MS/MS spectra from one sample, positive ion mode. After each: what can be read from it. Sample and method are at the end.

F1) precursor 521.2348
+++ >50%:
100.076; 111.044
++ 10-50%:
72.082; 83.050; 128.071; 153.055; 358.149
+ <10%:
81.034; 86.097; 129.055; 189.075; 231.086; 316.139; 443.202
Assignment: C22H37N2O12+; most likely C22H36N2O12 as [M+H]+. No structure assigned. Class: Carboxylic acids and derivatives. Confidence 0.81. Eluted at 545 s.
Fragment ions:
- 72.082: C4H10N+
- 81.034: C5H5O+
- 83.050: C5H7O+
- 100.076: C5H10NO+
- 111.044: C6H7O2+
- 128.071: C6H10NO2+
- 129.055: C6H9O3+
- 153.055: C8H9O3+
- 231.086: C10H15O6+
- 316.139: C14H22NO7+
- 358.149: C16H24NO8+
- 443.202: C20H31N2O9+

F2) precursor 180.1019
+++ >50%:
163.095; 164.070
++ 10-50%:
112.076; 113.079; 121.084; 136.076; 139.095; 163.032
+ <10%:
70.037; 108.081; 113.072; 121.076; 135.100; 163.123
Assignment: Ion formula probably C10H14NO2+. A better scan would help confirm this. Much of the strong signal is not assigned to this ion. Eluted at 532 s.

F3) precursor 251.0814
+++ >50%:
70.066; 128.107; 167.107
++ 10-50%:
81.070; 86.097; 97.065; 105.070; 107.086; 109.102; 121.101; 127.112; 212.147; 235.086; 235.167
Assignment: Low-mass fragments fit 128.107 C7H14NO+, 121.101 C9H13+, 105.070 C8H9+, 97.065 C6H9O+, 86.097 C5H12N+, 81.070 C6H9+. Eluted at 536 s.

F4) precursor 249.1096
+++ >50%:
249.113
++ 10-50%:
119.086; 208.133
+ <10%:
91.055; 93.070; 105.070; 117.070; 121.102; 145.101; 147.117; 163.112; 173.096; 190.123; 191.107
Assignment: Low-mass fragments fit 163.112 C11H15O+, 147.117 C11H15+, 119.086 C9H11+, 105.070 C8H9+, 91.055 C7H7+. Eluted at 546 s.

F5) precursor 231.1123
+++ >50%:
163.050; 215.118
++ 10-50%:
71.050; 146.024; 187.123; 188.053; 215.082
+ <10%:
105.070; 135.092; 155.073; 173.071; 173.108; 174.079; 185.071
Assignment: Ion formula probably C13H15N2O2+. A better scan would help confirm this. Confidence 0.57. Eluted at 538 s.
Fragment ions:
- 71.050: C4H7O+
- 105.070: C8H9+
- 135.092: C8H11N2+
- 163.050: C8H7N2O2+
- 173.071: C10H9N2O+
- 173.108: C11H13N2+
- 185.071: C11H9N2O+
- 187.123: C12H15N2+
- 215.082: C12H11N2O2+

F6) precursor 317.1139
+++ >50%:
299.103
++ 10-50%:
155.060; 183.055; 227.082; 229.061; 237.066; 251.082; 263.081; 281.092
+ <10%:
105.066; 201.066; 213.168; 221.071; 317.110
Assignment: C16H17N2O5+; most likely C16H16N2O5 as [M+H]+. No structure assigned. Confidence 0.86. Eluted at 531 s.
Fragment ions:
- 105.066: C3H9N2O2+
- 155.060: C10H7N2+
- 183.055: C11H7N2O+
- 201.066: C11H9N2O2+
- 221.071: C14H9N2O+
- 227.082: C13H11N2O2+
- 229.061: C12H9N2O3+
- 237.066: C14H9N2O2+
- 251.082: C15H11N2O2+
- 263.081: C16H11N2O2+
- 281.092: C16H13N2O3+
- 299.103: C16H15N2O4+
- 317.110: C16H17N2O5+ precursor

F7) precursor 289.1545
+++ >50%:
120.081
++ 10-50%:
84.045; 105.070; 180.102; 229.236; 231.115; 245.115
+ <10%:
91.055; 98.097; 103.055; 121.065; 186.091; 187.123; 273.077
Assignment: Ion formula probably C16H21N2O3+. Confidence 0.63. Eluted at 538 s.
Fragment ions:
- 84.045: C4H6NO+
- 91.055: C7H7+
- 98.097: C6H12N+
- 105.070: C8H9+
- 120.081: C8H10N+
- 121.065: C8H9O+
- 180.102: C10H14NO2+
- 186.091: C12H12NO+
- 187.123: C12H15N2+

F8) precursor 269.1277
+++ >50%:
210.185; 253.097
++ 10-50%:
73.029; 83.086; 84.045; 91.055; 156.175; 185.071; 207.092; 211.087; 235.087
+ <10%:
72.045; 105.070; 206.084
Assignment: Low-mass fragments fit 105.070 C8H9+, 91.055 C7H7+, 84.045 C4H6NO+, 83.086 C6H11+. Eluted at 547 s.

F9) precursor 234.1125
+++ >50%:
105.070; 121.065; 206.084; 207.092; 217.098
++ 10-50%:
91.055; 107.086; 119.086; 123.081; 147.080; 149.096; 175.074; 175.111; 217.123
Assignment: Ion formula probably C13H16NO3+. Another ion of the same compound would help confirm this. Confidence 0.71. Eluted at 528 s.
Fragment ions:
- 91.055: C7H7+
- 105.070: C8H9+
- 107.086: C8H11+
- 119.086: C9H11+
- 121.065: C8H9O+
- 123.081: C8H11O+
- 147.080: C10H11O+
- 149.096: C10H13O+
- 175.111: C12H15O+

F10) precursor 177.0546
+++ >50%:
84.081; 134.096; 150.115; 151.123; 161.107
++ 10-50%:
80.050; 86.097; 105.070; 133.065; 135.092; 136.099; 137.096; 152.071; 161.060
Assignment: Losses from the precursor: CO2 to 133.065. Low-mass fragments fit 105.070 C8H9+. Eluted at 541 s.

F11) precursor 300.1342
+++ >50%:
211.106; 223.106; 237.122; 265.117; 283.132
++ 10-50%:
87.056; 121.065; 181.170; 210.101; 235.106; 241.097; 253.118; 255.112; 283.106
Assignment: Composition C16H18N3O3+; not identified further. A better scan would help confirm this. Eluted at 528 s.

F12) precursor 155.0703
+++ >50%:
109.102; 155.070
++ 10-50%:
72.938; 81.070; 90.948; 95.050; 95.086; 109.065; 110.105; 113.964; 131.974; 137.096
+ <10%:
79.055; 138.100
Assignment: Composition C8H11O3+; not identified further. A better scan would help confirm this. Much of the strong signal is not assigned to this ion. Eluted at 530 s.

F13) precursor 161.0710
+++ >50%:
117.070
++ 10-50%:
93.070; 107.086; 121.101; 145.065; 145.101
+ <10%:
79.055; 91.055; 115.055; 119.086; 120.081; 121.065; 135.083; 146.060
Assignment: Ion formula probably C9H9N2O+. Eluted at 545 s.

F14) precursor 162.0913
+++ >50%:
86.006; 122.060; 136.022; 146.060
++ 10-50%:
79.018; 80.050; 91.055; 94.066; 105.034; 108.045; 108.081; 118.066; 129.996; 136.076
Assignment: Composition C10H12NO+; not identified further. Confidence 0.99. Eluted at 535 s.
Fragment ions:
- 79.018: C5H3O+
- 80.050: C5H6N+
- 91.055: C7H7+
- 94.066: C6H8N+
- 105.034: C7H5O+
- 108.045: C6H6NO+
- 108.081: C7H10N+
- 118.066: C8H8N+
- 122.060: C7H8NO+
- 136.076: C8H10NO+
- 146.060: C9H8NO+

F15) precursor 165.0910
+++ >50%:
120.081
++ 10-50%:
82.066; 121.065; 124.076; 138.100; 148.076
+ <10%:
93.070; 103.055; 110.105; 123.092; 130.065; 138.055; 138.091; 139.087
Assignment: Low-mass fragments fit 124.076 C7H10NO+, 123.092 C7H11N2+, 121.065 C8H9O+, 120.081 C8H10N+, 103.055 C8H7+. Eluted at 530 s.

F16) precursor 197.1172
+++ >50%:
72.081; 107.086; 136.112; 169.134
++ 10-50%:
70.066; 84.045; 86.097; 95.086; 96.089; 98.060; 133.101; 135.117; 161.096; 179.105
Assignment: Losses from the precursor: 2 H2O to 161.096, CH2O2 + H2O to 133.101. Low-mass fragments fit 136.112 C9H14N+, 135.117 C10H15+, 133.101 C10H13+, 107.086 C8H11+, 95.086 C7H11+, 86.097 C5H12N+, 72.081 C4H10N+. Eluted at 534 s.

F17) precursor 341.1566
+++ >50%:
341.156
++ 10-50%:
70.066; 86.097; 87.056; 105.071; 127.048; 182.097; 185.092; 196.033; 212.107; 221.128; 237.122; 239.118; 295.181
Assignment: Low-mass fragments fit 87.056 C3H7N2O+, 86.097 C5H12N+. Eluted at 532 s.

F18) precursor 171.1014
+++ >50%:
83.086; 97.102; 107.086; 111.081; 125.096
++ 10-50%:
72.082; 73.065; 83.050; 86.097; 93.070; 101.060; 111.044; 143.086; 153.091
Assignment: Losses from the precursor: CH2O2 to 125.096, C2H4O2 to 111.081, CH2O2 + H2O to 107.086, C2H2O3 to 97.102. Low-mass fragments fit 125.096 C8H13O+, 111.081 C7H11O+, 111.044 C6H7O2+, 107.086 C8H11+, 101.060 C5H9O2+, 97.102 C7H13+, 93.070 C7H9+, 83.086 C6H11+, 83.050 C5H7O+, 73.065 C4H9O+. Eluted at 530 s.

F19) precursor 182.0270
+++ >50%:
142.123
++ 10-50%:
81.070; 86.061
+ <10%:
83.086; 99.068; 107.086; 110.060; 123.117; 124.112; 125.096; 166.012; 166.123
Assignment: Not annotated. Eluted at 537 s.

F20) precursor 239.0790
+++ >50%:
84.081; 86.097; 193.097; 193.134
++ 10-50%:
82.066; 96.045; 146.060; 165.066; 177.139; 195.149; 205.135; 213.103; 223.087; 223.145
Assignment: Composition C12H12N2NaO2+; not identified further. Another ion of the same compound would help confirm this. Eluted at 536 s.

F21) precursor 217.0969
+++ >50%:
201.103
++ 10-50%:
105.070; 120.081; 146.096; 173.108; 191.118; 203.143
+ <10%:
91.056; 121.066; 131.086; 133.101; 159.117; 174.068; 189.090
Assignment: Composition C12H13N2O2+; not identified further. Another ion of the same compound would help confirm this. Eluted at 529 s.

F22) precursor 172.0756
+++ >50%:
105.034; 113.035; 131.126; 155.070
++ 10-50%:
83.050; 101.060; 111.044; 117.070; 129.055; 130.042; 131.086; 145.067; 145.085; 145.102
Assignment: Ion formula probably C11H10NO+. Another ion of the same compound would help confirm this. Much of the strong signal is not assigned to this ion. Eluted at 535 s.

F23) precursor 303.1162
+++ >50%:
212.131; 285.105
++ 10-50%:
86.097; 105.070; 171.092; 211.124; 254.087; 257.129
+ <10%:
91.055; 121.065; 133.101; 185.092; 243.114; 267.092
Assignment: Low-mass fragments fit 171.092 C11H11N2+, 133.101 C10H13+, 121.065 C8H9O+, 105.070 C8H9+, 91.055 C7H7+, 86.097 C5H12N+. Eluted at 544 s.

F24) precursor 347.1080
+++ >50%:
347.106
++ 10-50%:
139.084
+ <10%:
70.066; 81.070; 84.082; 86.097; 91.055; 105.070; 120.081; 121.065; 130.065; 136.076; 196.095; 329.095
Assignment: Low-mass fragments fit 136.076 C8H10NO+, 130.065 C9H8N+, 121.065 C8H9O+, 120.081 C8H10N+, 105.070 C8H9+, 91.055 C7H7+, 86.097 C5H12N+, 81.070 C6H9+. Eluted at 533 s.

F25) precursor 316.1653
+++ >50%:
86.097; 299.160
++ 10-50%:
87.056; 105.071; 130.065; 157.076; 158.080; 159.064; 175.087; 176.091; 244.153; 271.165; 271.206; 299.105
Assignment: Low-mass fragments fit 157.076 C10H9N2+, 130.065 C9H8N+, 105.071 C8H9+, 87.056 C3H7N2O+, 86.097 C5H12N+. Eluted at 542 s.

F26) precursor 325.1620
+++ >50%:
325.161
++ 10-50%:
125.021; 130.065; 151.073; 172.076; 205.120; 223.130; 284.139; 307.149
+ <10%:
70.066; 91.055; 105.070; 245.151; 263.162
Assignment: Low-mass fragments fit 130.065 C9H8N+, 105.070 C8H9+, 91.055 C7H7+. Eluted at 542 s.

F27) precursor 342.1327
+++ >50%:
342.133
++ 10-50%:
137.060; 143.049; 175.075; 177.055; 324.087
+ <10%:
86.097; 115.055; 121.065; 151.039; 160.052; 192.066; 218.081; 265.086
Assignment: Reads as calcium adduct ion (CaC13H24N3O5+). Confidence 0.63. Eluted at 540 s.

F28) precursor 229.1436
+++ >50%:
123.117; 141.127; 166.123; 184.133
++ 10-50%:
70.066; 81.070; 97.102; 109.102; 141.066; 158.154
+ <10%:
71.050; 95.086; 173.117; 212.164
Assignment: Losses from the precursor: C5H8O4 to 97.102. Low-mass fragments fit 173.117 C9H17O3+, 166.123 C10H16NO+, 141.127 C9H17O+, 123.117 C9H15+, 109.102 C8H13+, 97.102 C7H13+, 95.086 C7H11+, 81.070 C6H9+, 71.050 C4H7O+, 70.066 C4H8N+. Eluted at 546 s.

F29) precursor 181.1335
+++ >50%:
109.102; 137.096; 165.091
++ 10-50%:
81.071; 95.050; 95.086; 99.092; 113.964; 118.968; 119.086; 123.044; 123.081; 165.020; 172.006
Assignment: C10H17N2O+; most likely C10H16N2O as [M+H]+. No structure assigned. A better scan would help confirm this. Confidence 0.78. Eluted at 541 s.
Fragment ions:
- 81.071: C6H9+
- 95.050: C6H7O+
- 95.086: C7H11+
- 99.092: C5H11N2+
- 109.102: C8H13+
- 119.086: C9H11+
- 123.081: C8H11O+
- 137.096: C9H13O+
Ranked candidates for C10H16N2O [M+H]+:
- Rilmenidine, C1COC(NC(C2CC2)C2CC2)=N1: 0.18
- something else: 0.82

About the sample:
Acquired on: Q Exactive
Sample metadata: run type: medium control; extract: methanol; medium: MYM
Project: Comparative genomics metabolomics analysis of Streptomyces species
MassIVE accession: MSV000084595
